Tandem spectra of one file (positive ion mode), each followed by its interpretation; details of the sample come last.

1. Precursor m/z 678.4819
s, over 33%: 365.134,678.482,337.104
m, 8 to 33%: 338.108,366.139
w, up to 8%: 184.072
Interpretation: Formula candidates: C41H64N3O5+ (86% of fragment height). It comes off at 8.0 min.

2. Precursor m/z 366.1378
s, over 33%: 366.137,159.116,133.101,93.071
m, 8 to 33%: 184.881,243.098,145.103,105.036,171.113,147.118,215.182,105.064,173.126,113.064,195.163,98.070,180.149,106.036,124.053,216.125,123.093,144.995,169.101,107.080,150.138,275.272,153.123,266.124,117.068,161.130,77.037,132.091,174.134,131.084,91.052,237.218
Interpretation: Low-mass fragments fit 169.101 C13H13+, 159.116 C12H15+, 133.101 C10H13+, 107.080 C3H11N2O2+, 98.070 C4H8N3+. It comes off at 9.5 min.

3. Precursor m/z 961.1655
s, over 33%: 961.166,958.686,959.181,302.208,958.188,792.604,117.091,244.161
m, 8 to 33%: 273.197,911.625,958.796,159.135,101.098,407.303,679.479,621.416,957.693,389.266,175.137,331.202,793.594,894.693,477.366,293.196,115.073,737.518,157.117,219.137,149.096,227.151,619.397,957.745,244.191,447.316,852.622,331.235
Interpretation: Low-mass fragments fit 149.096 C10H13O+, 117.091 C6H13O2+. It comes off at 12.2 min.

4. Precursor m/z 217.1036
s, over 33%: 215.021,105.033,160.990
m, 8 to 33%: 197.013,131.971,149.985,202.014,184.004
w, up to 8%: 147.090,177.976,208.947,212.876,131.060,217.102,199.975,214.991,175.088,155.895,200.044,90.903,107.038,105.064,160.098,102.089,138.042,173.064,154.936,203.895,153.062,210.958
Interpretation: Low-mass fragments fit 147.090 C9H11N2+. It comes off at 13.6 min.

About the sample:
Organism or sample type: Homo sapiens
Acquired on: maXis
Study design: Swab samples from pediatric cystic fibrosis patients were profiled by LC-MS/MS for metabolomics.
Clinical group: pediatric cystic fibrosis
Method: maXis LC-MS/MS
Project: Pediatric CF samples
